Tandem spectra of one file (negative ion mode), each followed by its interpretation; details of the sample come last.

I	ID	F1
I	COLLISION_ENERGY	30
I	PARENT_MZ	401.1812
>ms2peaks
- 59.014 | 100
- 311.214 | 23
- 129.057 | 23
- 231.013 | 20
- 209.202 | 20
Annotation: Composition C19H29O9-; not identified further. This scan alone may not settle the call. Confidence 0.97. The spectrum may be mixed. Observed at 14.2 min.
Fragment ions: 59.014 C2H3O2-; 129.057 C6H9O3-

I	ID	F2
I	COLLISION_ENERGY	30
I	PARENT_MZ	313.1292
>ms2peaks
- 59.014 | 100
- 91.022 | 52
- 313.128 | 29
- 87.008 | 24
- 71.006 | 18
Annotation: Best ion formula, uncertain: C15H21O7-. This scan alone may not settle the call. Confidence 0.83. The spectrum may be mixed. Observed at 14.2 min.
Fragment ions: 59.014 C2H3O2-; 87.008 C3H3O3-; 313.128 C15H21O7- precursor

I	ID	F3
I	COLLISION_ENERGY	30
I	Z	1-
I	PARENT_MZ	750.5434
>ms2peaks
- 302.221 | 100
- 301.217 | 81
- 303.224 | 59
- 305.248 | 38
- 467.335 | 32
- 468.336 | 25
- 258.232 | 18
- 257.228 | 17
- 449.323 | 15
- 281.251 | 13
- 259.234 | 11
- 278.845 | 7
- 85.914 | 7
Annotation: Composition C43H77NO7P-; not identified further. Observed at 14.2 min.

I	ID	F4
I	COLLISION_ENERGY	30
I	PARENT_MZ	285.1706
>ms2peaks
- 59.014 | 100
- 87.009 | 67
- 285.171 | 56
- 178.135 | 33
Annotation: Best ion formula, uncertain: C15H25O5-. Confidence 0.84. The spectrum may be mixed. Observed at 14.2 min.
Fragment ions: 59.014 C2H3O2-; 87.009 C3H3O3-; 285.171 C15H25O5- precursor

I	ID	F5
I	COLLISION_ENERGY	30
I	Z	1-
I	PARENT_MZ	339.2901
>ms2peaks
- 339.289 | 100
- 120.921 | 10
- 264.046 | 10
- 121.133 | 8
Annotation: Best ion formula, uncertain: C21H39O3-. The spectrum may be mixed. Observed at 14.2 min.

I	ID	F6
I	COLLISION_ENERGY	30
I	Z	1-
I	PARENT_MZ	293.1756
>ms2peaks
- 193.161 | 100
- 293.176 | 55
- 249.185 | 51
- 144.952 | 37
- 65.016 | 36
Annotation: C17H25O4-; most likely C17H26O4 as [M-H]-. No structure assigned. Confidence 0.80. Observed at 14.2 min.
Structure candidates for C17H26O4 [M-H]-, most likely first: CC(C(=O)O)C(=O)OC1(C(C)C)C2CC3CC(C2)CC1C3 (0.09); CC(C(=O)O)C(=O)OC1(C(C)C)CC2CC1C1CCCC21 (0.03); other (0.88)
Fragment ions: 193.161 C13H21O-; 249.185 C16H25O2- (loss of CO2); 293.176 C17H25O4- precursor

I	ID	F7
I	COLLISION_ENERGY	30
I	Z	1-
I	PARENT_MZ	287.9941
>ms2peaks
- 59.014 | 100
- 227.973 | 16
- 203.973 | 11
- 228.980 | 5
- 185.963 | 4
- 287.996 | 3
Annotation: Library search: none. Formula candidates: C8H8N3O5P2- (score 0.59, explains 100%); C6H11NO8PS- (score 0.17, explains 90%). If right, neutral C8H9N3O5P2, [M-H]-. If C8H8N3O5P2-: main product ions: 227.973 C6H4N3O3P2-, 203.973 C4H4N3O3P2-, 59.014 C2H3O2-. Neutral losses: C2H4O2 to 227.973. Observed at 14.2 min.

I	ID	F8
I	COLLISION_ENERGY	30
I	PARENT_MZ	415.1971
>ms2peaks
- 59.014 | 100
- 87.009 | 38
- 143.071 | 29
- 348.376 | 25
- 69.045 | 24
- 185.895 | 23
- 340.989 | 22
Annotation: Best ion formula, uncertain: C20H31O9-. Confidence 0.71. The spectrum may be mixed. Observed at 14.2 min.
Fragment ions: 59.014 C2H3O2-; 87.009 C3H3O3-; 143.071 C7H11O3-

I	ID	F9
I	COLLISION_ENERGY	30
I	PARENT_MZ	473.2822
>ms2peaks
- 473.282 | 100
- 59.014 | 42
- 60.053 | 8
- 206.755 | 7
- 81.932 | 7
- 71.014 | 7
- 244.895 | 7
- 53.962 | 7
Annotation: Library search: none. Formula candidates: C28H42O4P- (score 0.25, explains 41%). The spectrum may be mixed. Observed at 14.2 min.

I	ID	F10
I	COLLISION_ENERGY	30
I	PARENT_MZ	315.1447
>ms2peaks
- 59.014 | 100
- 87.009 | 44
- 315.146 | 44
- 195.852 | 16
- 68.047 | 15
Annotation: Best ion formula, uncertain: C15H23O7-. This scan alone may not settle the call. Confidence 0.90. Observed at 14.2 min.
Fragment ions: 59.014 C2H3O2-; 87.009 C3H3O3-; 315.146 C15H23O7- precursor

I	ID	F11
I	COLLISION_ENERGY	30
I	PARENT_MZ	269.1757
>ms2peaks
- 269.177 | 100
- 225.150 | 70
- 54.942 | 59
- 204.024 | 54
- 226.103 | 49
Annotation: Best ion formula, uncertain: C15H25O4-. The spectrum may be mixed. Observed at 14.2 min.

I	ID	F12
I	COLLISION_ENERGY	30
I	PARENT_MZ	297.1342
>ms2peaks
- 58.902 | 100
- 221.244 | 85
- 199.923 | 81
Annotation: Best ion formula, uncertain: C15H21O6-. This scan alone may not settle the call. The spectrum may be mixed. Observed at 14.2 min.

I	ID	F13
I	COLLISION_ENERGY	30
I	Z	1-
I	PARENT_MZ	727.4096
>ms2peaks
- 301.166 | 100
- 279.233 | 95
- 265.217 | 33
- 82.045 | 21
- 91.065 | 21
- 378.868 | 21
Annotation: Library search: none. Formula candidates: C34H63O16- (score 0.30, explains 65%). Observed at 14.2 min.

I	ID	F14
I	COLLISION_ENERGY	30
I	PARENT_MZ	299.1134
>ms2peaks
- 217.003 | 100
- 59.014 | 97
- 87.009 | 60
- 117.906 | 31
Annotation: Best ion formula, uncertain: C14H19O7-. Confidence 0.56. The spectrum may be mixed. Observed at 14.2 min.
Fragment ions: 59.014 C2H3O2-; 87.009 C3H3O3-

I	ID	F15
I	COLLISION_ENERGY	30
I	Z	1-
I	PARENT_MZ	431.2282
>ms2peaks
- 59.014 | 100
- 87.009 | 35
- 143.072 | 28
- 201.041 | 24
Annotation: Best ion formula, uncertain: C21H35O9-. Confidence 0.78. Observed at 14.2 min.
Fragment ions: 59.014 C2H3O2-; 87.009 C3H3O3-; 143.072 C7H11O3-; 201.041 C8H9O6-

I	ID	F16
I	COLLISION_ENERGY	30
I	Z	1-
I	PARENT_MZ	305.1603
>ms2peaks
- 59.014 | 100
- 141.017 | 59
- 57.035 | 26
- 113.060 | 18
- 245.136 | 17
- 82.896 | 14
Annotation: Best ion formula, uncertain: C14H25O7-. This scan alone may not settle the call. Confidence 0.70. The spectrum may be mixed. Observed at 14.2 min.
Fragment ions: 57.035 C3H5O-; 59.014 C2H3O2-; 113.060 C6H9O2-

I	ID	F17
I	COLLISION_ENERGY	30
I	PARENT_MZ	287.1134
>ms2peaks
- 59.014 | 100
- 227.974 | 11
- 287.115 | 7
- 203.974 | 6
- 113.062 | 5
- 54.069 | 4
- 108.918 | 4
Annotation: Best ion formula, uncertain: C13H19O7-. Confidence 0.56. The spectrum may be mixed. Observed at 14.2 min.
Fragment ions: 59.014 C2H3O2-; 287.115 C13H19O7- precursor

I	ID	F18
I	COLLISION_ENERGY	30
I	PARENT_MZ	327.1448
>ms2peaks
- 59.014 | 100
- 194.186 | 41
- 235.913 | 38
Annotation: Composition C16H23O7-; not identified further. This scan alone may not settle the call. Confidence 0.91. The spectrum may be mixed. Observed at 14.2 min.
Fragment ions: 59.014 C2H3O2-

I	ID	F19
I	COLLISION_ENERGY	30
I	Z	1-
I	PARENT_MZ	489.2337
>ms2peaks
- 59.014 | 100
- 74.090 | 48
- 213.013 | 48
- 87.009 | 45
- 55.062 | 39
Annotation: Best ion formula, uncertain: C23H37O11-. This scan alone may not settle the call. Confidence 0.88. The spectrum may be mixed. Observed at 14.2 min.
Fragment ions: 59.014 C2H3O2-; 87.009 C3H3O3-

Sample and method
Organism or sample type: Caenorhabditis elegans
Instrument: Thermo Orbitrap ID-X Tribrid
Preparation in this study: ~5,000 day 1 adult worms, Folch extraction with LipidSplash standards; reversed phase C18 UHPLC (Accucore), Orbitrap ID-X, positive and negative ESI, data-dependent MS2.
Method: negative mode lipidomics, C18
Genotype: osm-8(dr170) mutant
Time: day 1 adult
Medium: NGM plates with OP50, 51 mM NaCl
Material: whole worms (day 1 adults)
Dataset: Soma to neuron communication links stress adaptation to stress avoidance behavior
